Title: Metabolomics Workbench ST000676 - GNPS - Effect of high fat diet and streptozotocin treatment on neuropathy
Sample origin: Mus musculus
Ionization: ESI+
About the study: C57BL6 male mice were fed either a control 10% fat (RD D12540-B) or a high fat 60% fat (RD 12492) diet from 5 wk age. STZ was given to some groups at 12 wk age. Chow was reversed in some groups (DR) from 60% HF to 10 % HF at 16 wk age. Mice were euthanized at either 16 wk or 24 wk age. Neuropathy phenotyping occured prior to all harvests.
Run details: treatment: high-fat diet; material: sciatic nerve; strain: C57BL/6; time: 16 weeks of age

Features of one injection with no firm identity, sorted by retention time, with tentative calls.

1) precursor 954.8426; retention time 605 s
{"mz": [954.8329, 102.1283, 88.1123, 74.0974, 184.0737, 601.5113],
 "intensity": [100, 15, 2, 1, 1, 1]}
Fragments with one fitting formula: 102.1283 C6H16N+, 88.1123 C5H14N+, 74.0974 C4H12N+.

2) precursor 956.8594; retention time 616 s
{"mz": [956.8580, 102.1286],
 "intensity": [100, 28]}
Ion formula probably C61H114NO6+.

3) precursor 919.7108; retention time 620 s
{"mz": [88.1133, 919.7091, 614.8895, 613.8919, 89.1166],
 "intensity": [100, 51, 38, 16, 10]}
Ion formula probably C57H100KO6+. Another ion of the same compound would help confirm this.

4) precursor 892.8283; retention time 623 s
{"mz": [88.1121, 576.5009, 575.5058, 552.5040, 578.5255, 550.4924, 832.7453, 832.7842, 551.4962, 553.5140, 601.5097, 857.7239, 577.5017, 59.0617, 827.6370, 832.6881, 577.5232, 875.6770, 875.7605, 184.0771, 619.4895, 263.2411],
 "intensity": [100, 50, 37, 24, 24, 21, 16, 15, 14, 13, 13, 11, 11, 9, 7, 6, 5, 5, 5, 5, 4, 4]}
Ion formula probably C56H110NO6+. A better scan would help confirm this.

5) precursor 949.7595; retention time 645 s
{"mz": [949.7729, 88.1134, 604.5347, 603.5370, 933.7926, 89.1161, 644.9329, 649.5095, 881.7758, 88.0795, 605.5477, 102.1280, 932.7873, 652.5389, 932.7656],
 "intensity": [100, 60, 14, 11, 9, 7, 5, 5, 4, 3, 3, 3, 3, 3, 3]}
Composition C59H106KO6+; not identified further. Another ion of the same compound would help confirm this.

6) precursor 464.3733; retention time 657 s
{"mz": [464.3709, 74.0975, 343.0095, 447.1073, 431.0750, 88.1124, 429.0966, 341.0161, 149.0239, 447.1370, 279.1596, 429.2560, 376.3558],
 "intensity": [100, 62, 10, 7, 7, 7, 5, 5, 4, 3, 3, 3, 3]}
Ion formula probably C28H50NO4+. A better scan would help confirm this.

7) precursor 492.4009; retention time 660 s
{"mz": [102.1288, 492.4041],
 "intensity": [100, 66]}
Ion formula probably C30H54NO4+. A better scan would help confirm this.

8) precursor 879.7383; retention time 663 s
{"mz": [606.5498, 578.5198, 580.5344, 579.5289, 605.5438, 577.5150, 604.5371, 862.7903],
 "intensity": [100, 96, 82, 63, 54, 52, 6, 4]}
Ion formula probably C57H99O6+. Another ion of the same compound would help confirm this.

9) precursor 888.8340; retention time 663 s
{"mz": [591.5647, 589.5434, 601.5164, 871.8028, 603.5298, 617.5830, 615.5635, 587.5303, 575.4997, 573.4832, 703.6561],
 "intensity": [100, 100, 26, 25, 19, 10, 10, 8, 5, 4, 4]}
Composition C57H110NO5+; not identified further.

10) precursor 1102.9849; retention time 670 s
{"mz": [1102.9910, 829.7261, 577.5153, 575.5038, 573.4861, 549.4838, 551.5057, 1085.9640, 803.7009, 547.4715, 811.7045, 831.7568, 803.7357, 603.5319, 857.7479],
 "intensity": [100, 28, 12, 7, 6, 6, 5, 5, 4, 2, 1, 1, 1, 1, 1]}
Ion formula probably C69H132NO8+.
Annotated peaks: 1102.9910: C69H132NO8+ precursor; 1085.9640: C69H129O8+ (loss of NH3); 829.7261: C53H97O6+; 811.7045: C49H95O8+; 803.7009: C50H93NO6+•

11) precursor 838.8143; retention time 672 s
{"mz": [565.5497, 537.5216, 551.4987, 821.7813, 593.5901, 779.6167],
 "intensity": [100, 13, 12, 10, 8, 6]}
Composition C53H108NO5+; not identified further. A better scan would help confirm this.

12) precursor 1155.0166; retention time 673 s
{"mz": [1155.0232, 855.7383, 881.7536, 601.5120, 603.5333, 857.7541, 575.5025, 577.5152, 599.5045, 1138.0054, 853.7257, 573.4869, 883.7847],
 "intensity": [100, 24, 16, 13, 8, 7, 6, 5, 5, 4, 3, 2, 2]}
[M+NH4]+ of C73H132O8; a weak lead is CCCCCC=CCC=CCCCCCCCC(=O)OCC(COC(=O)CCCCCCCC=CCC=CCCCCC)OC(=O)CCCCCC(CCCCCCCCCCC)OC(=O)CCCCCCCCCCCCCCC or something close to it. Likely class: Glycerolipids.
Ranked candidates for C73H132O8 [M+NH4]+: CCCCCC=CCC=CCCCCCCCC(=O)OCC(COC(=O)CCCCCCCC=CCC=CCCCCC)OC(=O)CCCCCCCC(CCCCCCCCC)OC(=O)CCCCCCCCCCCCCCC (22%); CCCCCC=CCC=CCCCCCCCC(=O)OCC(COC(=O)CCCCCCCC=CCC=CCCCCC)OC(=O)CCCCCC(CCCCCCCCCCC)OC(=O)CCCCCCCCCCCCCCC (18%); CCCCCC=CCC=CCCCCCCCC(=O)OCC(COC(=O)CCCCCCCC=CCC=CCCCCC)OC(=O)CCCC(CCCCCCCCCCCCC)OC(=O)CCCCCCCCCCCCCCC (13%); none of these (47%)
Annotated peaks: 1155.0232: C73H136NO8+ precursor; 1138.0054: C73H133O8+ (loss of NH3); 881.7536: C57H101O6+; 857.7541: C55H101O6+; 855.7383: C55H99O6+; 853.7257: C55H97O6+

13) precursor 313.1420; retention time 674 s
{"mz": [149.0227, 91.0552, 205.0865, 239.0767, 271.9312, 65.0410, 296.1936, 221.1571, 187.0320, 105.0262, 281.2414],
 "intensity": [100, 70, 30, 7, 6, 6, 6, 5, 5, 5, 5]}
[M+H]+ of C19H20O4; probably Benzyl butyl phthalate, CCCCOC(=O)c1ccccc1C(=O)OCc1ccccc1 or a near isomer. A better scan would help confirm this.
Ranked candidates for C19H20O4 [M+H]+: Benzyl butyl phthalate, CCCCOC(=O)c1ccccc1C(=O)OCc1ccccc1 (84%); none of these (16%)
Annotated peaks: 205.0865: C12H13O3+ (loss of C7H8O); 149.0227: C8H5O3+ (loss of C11H16O); 91.0552: C7H7+

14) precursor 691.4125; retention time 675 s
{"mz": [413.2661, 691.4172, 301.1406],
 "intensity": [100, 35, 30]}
Ion formula probably C40H60NaO8+. A better scan would help confirm this.
Annotated peaks: 691.4172: C40H60NaO8+ precursor; 301.1406: C16H22NaO4+

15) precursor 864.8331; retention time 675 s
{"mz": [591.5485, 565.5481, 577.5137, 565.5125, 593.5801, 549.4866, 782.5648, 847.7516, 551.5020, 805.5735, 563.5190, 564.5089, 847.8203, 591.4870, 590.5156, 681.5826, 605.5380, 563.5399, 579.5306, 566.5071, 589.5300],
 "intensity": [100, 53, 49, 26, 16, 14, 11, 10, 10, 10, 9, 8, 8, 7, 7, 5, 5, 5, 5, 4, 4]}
Ion formula probably C55H110NO5+. A better scan would help confirm this.

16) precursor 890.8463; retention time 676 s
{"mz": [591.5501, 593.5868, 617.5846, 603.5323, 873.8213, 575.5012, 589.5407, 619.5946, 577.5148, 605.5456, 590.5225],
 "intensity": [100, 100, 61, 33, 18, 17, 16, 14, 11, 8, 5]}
Ion formula probably C57H112NO5+.
Annotated peaks: 873.8213: C57H109O5+ (loss of NH3); 617.5846: C41H77O3+; 593.5868: C39H77O3+; 589.5407: C38H71NO3+•
